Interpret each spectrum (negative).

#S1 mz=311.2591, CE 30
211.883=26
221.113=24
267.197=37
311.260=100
Best ion formula, uncertain: C19H35O3-. The spectrum may be mixed. It comes off at 621 s.

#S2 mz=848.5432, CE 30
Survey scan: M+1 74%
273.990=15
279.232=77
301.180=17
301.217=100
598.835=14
Probably PC 38:7, C46H78NO8P, as [M+HCOO]-. (p = 0.72). It comes off at 482 s.
Peak formulas, by exact mass: 301.217: C20H29O2-; 279.232: C18H31O2-

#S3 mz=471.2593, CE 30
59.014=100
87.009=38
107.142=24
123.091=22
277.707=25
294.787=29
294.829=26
Best ion formula, uncertain: C24H39O9-. This ion alone may not settle the call. (p = 0.63) The spectrum may be mixed. It comes off at 665 s.
Peak formulas, by exact mass: 87.009: C3H3O3-; 59.014: C2H3O2-

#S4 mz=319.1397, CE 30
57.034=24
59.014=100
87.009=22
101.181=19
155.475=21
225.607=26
Composition C14H23O8-; not identified further. This ion alone may not settle the call. (p = 0.96) The spectrum may be mixed. It comes off at 490 s.
Peak formulas, by exact mass: 87.009: C3H3O3-; 59.014: C2H3O2-; 57.034: C3H5O-

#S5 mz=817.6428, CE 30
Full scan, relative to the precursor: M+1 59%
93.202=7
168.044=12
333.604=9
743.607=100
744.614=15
Lipid SM 38:1;O2 (C43H87N2O6P, [M+CH3COO]-); chains and positions are not fixed. (p = 0.98). It comes off at 914 s.
Peak formulas, by exact mass: 743.607: C42H84N2O6P- loss of C3H6O2; 168.044: C4H11NO4P-

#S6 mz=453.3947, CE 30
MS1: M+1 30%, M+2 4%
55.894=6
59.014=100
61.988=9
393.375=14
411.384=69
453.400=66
Losses from the precursor: C2H2O to 411.384, C2H4O2 to 393.375. Candidate ion formulas, none certain: C28H53O4- (67% of fragment height). The first would be C28H54O4 as [M-H]-. Assuming C28H53O4-: assigned ions: 411.384 C26H51O3-, 59.014 C2H3O2-. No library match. It comes off at 553 s.

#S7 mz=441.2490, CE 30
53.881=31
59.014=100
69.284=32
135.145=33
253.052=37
Best ion formula, uncertain: C23H37O8-. This ion alone may not settle the call. Much of the strong signal is not assigned to this ion. It comes off at 610 s.

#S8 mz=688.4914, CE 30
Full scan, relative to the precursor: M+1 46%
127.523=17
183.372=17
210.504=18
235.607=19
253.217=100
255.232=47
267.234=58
Composition C37H71NO8P-; not identified further. Likely class: Glycerophospholipids. (p = 0.99). It comes off at 696 s.
Peak formulas, by exact mass: 267.234: C17H31O2-; 255.232: C16H31O2-; 253.217: C16H29O2-

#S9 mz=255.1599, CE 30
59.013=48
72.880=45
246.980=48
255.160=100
Best ion formula, uncertain: C14H23O4-. The spectrum may be mixed. It comes off at 875 s.

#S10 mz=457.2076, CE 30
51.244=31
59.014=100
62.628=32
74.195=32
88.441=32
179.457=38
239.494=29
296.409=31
Best ion formula, uncertain: C22H33O10-. This ion alone may not settle the call. Much of the strong signal is not assigned to this ion. The spectrum may be mixed. It comes off at 604 s.

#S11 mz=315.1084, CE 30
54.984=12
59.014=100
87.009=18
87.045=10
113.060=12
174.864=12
Best ion formula, uncertain: C14H19O8-. This ion alone may not settle the call. (p = 0.87) The spectrum may be mixed. It comes off at 658 s.
Peak formulas, by exact mass: 113.060: C6H9O2-; 87.045: C4H7O2-; 87.009: C3H3O3-; 59.014: C2H3O2-

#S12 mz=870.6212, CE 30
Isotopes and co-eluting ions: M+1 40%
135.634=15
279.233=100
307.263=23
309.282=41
Probably PC 38:3, C46H86NO8P, as [M+CH3COO]-. (p = 0.72). It comes off at 835 s.
Peak formulas, by exact mass: 307.263: C20H35O2-; 279.233: C18H31O2-

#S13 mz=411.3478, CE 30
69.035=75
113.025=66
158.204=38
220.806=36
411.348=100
Best ion formula, uncertain: C25H47O4-. Likely class: Fatty Acyls. (p = 0.52) The spectrum may be mixed. It comes off at 520 s.
Peak formulas, by exact mass: 411.348: C25H47O4- precursor; 113.025: C5H5O3-; 69.035: C4H5O-
Ranked candidates for C25H48O4 [M-H]-: 5-icosoxy-5-oxopentanoic acid, CCCCCCCCCCCCCCCCCCCCOC(=O)CCCC(=O)O 0.18; not listed 0.82

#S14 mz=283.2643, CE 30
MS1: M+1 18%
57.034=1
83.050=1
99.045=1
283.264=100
Best ion formula, uncertain: C18H35O2-. (p = 0.81). It comes off at 624 s.
Peak formulas, by exact mass: 283.264: C18H35O2- precursor; 99.045: C5H7O2- loss of C13H28; 83.050: C5H7O-; 57.034: C3H5O-

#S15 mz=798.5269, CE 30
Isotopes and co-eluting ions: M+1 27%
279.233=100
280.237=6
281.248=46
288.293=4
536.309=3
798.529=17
Probably PS 37:3, C43H78NO10P, as [M-H]-. (p = 0.70). It comes off at 578 s.
Peak formulas, by exact mass: 798.529: C43H77NO10P- precursor; 281.248: C18H33O2-; 279.233: C18H31O2-

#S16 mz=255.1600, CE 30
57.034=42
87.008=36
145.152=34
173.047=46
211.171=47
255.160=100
Best ion formula, uncertain: C14H23O4-. (p = 0.85) The spectrum may be mixed. It comes off at 796 s.
Peak formulas, by exact mass: 255.160: C14H23O4- precursor; 211.171: C13H23O2- loss of CO2; 87.008: C3H3O3- loss of C11H20O; 57.034: C3H5O- loss of C11H18O3

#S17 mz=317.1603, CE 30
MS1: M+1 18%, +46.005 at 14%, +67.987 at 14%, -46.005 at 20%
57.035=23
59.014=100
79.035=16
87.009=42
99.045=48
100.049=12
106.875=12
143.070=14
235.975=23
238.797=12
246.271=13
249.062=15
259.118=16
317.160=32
Best ion formula, uncertain: C15H25O7-. (p = 0.84). It comes off at 497 s.
Peak formulas, by exact mass: 317.160: C15H25O7- precursor; 99.045: C5H7O2-; 87.009: C3H3O3-; 59.014: C2H3O2-; 57.035: C3H5O-

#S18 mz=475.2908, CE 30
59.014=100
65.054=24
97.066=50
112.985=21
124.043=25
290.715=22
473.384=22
Best ion formula, uncertain: C24H43O9-. This ion alone may not settle the call. (p = 0.70) The spectrum may be mixed. It comes off at 795 s.
Peak formulas, by exact mass: 97.066: C6H9O-; 59.014: C2H3O2-

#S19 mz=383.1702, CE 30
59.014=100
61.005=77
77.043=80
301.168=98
Best ion formula, uncertain: C19H27O8-. This ion alone may not settle the call. The spectrum may be mixed. It comes off at 846 s.

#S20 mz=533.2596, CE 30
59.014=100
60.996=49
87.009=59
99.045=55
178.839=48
Best ion formula, uncertain: C25H41O12-. This ion alone may not settle the call. (p = 0.73) The spectrum may be mixed. It comes off at 462 s.
Peak formulas, by exact mass: 99.045: C5H7O2-; 87.009: C3H3O3-; 59.014: C2H3O2-

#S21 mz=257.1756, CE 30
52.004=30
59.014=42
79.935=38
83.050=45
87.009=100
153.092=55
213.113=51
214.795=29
Likely formula C14H26O4 ([M-H]-, ion C14H25O4-). (p = 0.85) The spectrum may be mixed. It comes off at 755 s.
Peak formulas, by exact mass: 213.113: C11H17O4- loss of C3H8; 153.092: C9H13O2- loss of C5H12O2; 87.009: C3H3O3- loss of C11H22O; 83.050: C5H7O- loss of C9H18O3; 59.014: C2H3O2- loss of C12H22O2

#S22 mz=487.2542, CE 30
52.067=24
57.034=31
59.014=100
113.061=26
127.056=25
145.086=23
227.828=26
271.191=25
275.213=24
No formula scored well. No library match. The spectrum may be mixed. It comes off at 886 s.

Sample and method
Species: Caenorhabditis elegans
Instrument: Thermo Orbitrap ID-X Tribrid
Preparation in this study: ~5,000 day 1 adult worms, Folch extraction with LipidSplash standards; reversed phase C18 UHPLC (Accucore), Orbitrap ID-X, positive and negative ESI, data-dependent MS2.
Run details: time: day 1 adult; genotype: osm-8(dr170) mutant; medium: NGM plates with OP50, 51 mM NaCl; material: whole worms (day 1 adults); method: negative mode lipidomics, C18
Study: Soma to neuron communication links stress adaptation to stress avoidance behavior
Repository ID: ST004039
